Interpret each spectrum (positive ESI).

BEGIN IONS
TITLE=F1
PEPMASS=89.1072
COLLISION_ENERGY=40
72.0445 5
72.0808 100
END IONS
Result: C4H13N2+; most likely C4H12N2 as [M+H]+. No structure assigned. Likely class: Organonitrogen compounds. (p = 0.84). RT 8.8 min.
Possible structures for C4H12N2 [M+H]+ (probability): Putrescine, NCCCCN, p=0.14; 1,1-Dimethylethylenediamine, CN(C)CCN, p=0.05; N'-methylpropane-1,3-diamine, CNCCCN, p=0.04; N-Ethylethylenediamine, CCNCCN, p=0.04; not listed, p=0.73
Peaks: m/z 72.0808 C4H10N+ (NH3 lost)

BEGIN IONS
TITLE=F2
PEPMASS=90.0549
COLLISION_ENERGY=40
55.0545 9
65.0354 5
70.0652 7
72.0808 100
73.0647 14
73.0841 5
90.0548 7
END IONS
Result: Ion formula C3H8NO2+; adduct and structure open. Much of the strong signal is not assigned to this ion. RT 9.0 min.

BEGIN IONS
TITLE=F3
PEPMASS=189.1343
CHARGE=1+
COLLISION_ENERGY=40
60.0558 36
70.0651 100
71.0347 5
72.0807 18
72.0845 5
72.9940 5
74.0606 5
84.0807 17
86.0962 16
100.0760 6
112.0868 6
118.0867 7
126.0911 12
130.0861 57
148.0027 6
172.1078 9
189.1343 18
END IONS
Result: [M+H]+ of C7H16N4O2; probably Arginine methyl ester, COC(=O)C(N)CCCN=C(N)N or a near isomer. (p = 0.79). RT 9.0 min.
Peaks: m/z 70.0651 C4H8N+; m/z 72.0807 C4H10N+; m/z 74.0606 C3H8NO+; m/z 84.0807 C5H10N+; m/z 86.0962 C5H12N+; m/z 100.0760 C5H10NO+ (C2H7N3O lost); m/z 112.0868 C5H10N3+ (C2H7NO2 lost); m/z 118.0867 C5H12NO2+ (C2H5N3 lost); m/z 130.0861 C6H12NO2+ (CH5N3 lost); m/z 172.1078 C7H14N3O2+ (NH3 lost); m/z 189.1343 precursor

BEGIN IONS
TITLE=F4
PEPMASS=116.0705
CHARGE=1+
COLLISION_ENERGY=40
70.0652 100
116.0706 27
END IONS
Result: [M+H]+ of C5H9NO2, probably Proline, O=C(O)C1CCCN1. Likely class: Carboxylic acids and derivatives. This scan alone may not settle the call. (p = 0.86). RT 8.7 min.
Possible structures for C5H9NO2 [M+H]+ (probability): Proline, O=C(O)C1CCCN1, p=0.86; not listed, p=0.14
Peaks: m/z 70.0652 C4H8N+ pyrrolinium (proline/pyrrolidine immonium); m/z 116.0706 precursor

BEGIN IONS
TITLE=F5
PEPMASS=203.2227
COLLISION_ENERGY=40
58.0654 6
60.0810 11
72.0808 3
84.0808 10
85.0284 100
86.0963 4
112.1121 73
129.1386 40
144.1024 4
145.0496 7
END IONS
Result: Ion formula C10H27N4+; adduct and structure open. Much of the strong signal is not assigned to this ion. RT 8.5 min.

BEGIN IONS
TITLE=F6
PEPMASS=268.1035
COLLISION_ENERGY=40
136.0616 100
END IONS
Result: C10H14N5O4+; most likely C10H13N5O4 as [M+H]+. No structure assigned. (p = 0.78). RT 8.9 min.
Possible structures for C10H13N5O4 [M+H]+ (probability): Adenosine, Nc1ncnc2c1ncn2C1OC(CO)C(O)C1O, p=0.30; 2-(hydroxymethyl)-5-(2-imino-1H-purin-9-yl)oxolane-3,4-diol, N=c1nc2c(c[nH]1)ncn2C1OC(CO)C(O)C1O, p=0.07; not listed, p=0.63
Peaks: m/z 136.0616 C5H6N5+

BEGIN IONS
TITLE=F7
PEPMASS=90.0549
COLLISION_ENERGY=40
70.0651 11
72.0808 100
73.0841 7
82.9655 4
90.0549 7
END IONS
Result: Ion formula C3H8NO2+; adduct and structure open. Much of the strong signal is not assigned to this ion. RT 8.4 min.

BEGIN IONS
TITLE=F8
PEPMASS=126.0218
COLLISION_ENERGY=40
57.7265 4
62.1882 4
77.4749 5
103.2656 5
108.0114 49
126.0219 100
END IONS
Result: C2H8NO3S+; most likely C2H7NO3S as [M+H]+. No structure assigned. This scan alone may not settle the call. (p = 0.75). RT 8.5 min.
Possible structures for C2H7NO3S [M+H]+ (probability): Taurine, NCCS(=O)(=O)O, p=0.43; not listed, p=0.57
Peaks: m/z 108.0114 C2H6NO2S+ (H2O lost); m/z 126.0219 precursor

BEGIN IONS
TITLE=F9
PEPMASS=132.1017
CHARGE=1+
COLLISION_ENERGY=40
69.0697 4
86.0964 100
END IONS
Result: C6H14NO2+; most likely C6H13NO2 as [M+H]+. No structure assigned. Likely class: Carboxylic acids and derivatives. (p = 0.85). RT 8.8 min.
Possible structures for C6H13NO2 [M+H]+ (probability): Norleucine, CCCCC(N)C(=O)O, p=0.30; Leucine, CC(C)CC(N)C(=O)O, p=0.10; not listed, p=0.60
Peaks: m/z 86.0964 C5H12N+ (CH2O2 lost)

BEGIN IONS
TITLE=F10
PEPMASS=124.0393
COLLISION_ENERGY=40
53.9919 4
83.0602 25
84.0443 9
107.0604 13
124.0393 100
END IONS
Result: Tentative composition C6H6NO2+. The spectrum may be mixed. RT 8.6 min.

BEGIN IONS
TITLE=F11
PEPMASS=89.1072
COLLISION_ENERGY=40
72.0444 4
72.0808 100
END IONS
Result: [M+H]+ of C4H12N2; a weak lead is Putrescine, NCCCCN or something close to it. Likely class: Organonitrogen compounds. (p = 0.62). RT 8.6 min.
Possible structures for C4H12N2 [M+H]+ (probability): Putrescine, NCCCCN, p=0.46; not listed, p=0.54
Peaks: m/z 72.0808 C4H10N+ (NH3 lost)

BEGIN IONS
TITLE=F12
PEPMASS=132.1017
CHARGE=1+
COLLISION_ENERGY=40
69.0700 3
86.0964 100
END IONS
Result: [M+H]+ of C6H13NO2; a weak lead is Isoleucine, CCC(C)C(N)C(=O)O or something close to it. Likely class: Carboxylic acids and derivatives. (p = 0.53). RT 9.0 min.
Possible structures for C6H13NO2 [M+H]+ (probability): Isoleucine, CCC(C)C(N)C(=O)O, p=0.26; Leucine, CC(C)CC(N)C(=O)O, p=0.09; Norleucine, CCCCC(N)C(=O)O, p=0.03; not listed, p=0.62
Peaks: m/z 86.0964 C5H12N+ (CH2O2 lost)

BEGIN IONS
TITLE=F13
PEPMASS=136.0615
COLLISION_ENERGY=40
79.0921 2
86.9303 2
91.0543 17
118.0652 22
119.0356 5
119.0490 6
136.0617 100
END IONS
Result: Ion formula C5H6N5+; adduct and structure open. RT 8.5 min.

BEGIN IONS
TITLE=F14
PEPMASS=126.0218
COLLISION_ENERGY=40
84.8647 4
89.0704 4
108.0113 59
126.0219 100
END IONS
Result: C2H8NO3S+; most likely C2H7NO3S as [M+H]+. No structure assigned. (p = 0.86). RT 8.7 min.
Possible structures for C2H7NO3S [M+H]+ (probability): Taurine, NCCS(=O)(=O)O, p=0.48; not listed, p=0.52
Peaks: m/z 108.0113 C2H6NO2S+ (H2O lost); m/z 126.0219 precursor

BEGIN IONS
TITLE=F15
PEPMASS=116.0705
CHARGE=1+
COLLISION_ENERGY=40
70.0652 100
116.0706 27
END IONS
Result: [M+H]+ of C5H9NO2; probably Proline, O=C(O)C1CCCN1 or a near isomer. (p = 0.85). RT 8.9 min.
Possible structures for C5H9NO2 [M+H]+ (probability): Proline, O=C(O)C1CCCN1, p=0.46; not listed, p=0.54
Peaks: m/z 70.0652 C4H8N+ (CH2O2 lost); m/z 116.0706 precursor

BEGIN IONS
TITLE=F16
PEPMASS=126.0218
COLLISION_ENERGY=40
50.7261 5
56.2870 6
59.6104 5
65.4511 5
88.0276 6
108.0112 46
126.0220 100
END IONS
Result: C2H8NO3S+; most likely C2H7NO3S as [M+H]+. No structure assigned. This scan alone may not settle the call. (p = 0.80). RT 8.9 min.
Possible structures for C2H7NO3S [M+H]+ (probability): Taurine, NCCS(=O)(=O)O, p=0.43; not listed, p=0.57
Peaks: m/z 108.0112 C2H6NO2S+ (H2O lost); m/z 126.0220 precursor

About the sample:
Species: Mus musculus
MS platform: Thermo Q Exactive Orbitrap
Sample: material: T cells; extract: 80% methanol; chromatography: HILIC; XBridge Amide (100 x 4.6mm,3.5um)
